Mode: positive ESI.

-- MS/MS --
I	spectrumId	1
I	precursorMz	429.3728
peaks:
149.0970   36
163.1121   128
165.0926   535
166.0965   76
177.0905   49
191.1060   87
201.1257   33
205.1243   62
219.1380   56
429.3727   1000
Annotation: Ion formula C29H49O2+; adduct and structure open. RT 12.9 min.

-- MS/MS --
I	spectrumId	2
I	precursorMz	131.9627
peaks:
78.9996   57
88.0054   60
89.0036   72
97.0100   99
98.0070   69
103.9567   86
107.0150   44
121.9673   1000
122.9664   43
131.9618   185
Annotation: Reads as inorganic or metal-containing ion. A better scan would help confirm this. Estimated probability 0.78. RT 13.0 min.

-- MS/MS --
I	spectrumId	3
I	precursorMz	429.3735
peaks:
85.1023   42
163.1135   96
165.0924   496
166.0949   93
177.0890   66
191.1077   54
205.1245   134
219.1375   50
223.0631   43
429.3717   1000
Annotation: Ion formula C29H49O2+; adduct and structure open. A better scan would help confirm this. RT 13.0 min.

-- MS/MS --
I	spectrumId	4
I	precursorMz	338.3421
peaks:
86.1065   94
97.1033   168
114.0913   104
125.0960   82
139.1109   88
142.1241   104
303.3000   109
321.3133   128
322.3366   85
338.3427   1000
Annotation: Ion formula C22H44NO+; adduct and structure open. RT 13.1 min.

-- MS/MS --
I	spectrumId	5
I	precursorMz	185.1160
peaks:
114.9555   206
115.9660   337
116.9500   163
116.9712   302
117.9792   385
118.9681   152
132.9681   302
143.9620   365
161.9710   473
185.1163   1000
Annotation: Reads as inorganic or metal-containing ion. A better scan would help confirm this. Estimated probability 0.74. RT 12.9 min.

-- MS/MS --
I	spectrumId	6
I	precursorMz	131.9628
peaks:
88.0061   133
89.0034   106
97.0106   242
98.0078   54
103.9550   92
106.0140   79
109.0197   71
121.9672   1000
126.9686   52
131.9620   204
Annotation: Reads as inorganic or metal-containing ion. A better scan would help confirm this. Estimated probability 0.78. RT 13.0 min.

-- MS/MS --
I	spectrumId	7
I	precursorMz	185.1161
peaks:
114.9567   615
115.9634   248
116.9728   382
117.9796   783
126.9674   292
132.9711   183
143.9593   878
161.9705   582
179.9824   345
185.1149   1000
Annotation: Reads as inorganic or metal-containing ion. A better scan would help confirm this. Estimated probability 0.78. RT 13.1 min.

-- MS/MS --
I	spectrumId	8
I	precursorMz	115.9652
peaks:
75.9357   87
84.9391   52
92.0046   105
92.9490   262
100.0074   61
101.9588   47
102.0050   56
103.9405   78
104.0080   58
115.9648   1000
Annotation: Reads as inorganic or metal-containing ion. Estimated probability 0.65. RT 13.0 min.

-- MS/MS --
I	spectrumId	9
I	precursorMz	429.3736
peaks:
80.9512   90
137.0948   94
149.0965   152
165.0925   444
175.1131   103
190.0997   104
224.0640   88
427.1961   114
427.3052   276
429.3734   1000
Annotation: No formula scored well. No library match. RT 13.0 min.

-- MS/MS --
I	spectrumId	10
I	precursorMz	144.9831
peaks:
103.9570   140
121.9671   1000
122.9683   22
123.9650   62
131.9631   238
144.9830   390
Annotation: Tentative composition C5H2N2NaS+. A better scan would help confirm this. Some main peaks are unassigned, so the spectrum may be mixed. RT 13.0 min.

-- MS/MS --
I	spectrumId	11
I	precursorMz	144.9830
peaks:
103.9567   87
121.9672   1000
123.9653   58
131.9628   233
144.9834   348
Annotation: Tentative composition C5H2N2NaS+. A better scan would help confirm this. Some main peaks are unassigned, so the spectrum may be mixed. RT 13.0 min.

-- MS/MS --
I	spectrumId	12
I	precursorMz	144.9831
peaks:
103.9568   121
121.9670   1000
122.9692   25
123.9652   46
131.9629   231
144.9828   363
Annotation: Tentative composition C5H2N2NaS+. A better scan would help confirm this. Some main peaks are unassigned, so the spectrum may be mixed. RT 13.1 min.

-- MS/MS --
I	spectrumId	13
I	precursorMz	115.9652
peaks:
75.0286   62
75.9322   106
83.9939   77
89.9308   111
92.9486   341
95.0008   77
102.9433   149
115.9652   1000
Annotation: Reads as inorganic or metal-containing ion. Estimated probability 0.65. RT 13.1 min.

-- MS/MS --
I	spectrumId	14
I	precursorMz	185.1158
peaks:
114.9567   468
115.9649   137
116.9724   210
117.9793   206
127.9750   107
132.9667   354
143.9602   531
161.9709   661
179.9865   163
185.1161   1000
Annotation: Reads as inorganic or metal-containing ion. A better scan would help confirm this. Estimated probability 0.74. RT 13.0 min.

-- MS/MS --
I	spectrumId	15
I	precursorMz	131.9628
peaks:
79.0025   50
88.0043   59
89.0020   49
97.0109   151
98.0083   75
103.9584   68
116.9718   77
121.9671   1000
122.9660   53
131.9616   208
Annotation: Reads as inorganic or metal-containing ion. Estimated probability 0.80. RT 12.9 min.

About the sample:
Organism or sample type: Mus musculus
Mass spectrometer: maXis 4G
Preparation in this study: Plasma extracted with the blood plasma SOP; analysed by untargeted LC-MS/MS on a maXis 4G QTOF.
Group: germ-free mouse
Study: Nobel twin study blood plasma
Tags: blood, serum, twins, NAFLD, Cirrhosis
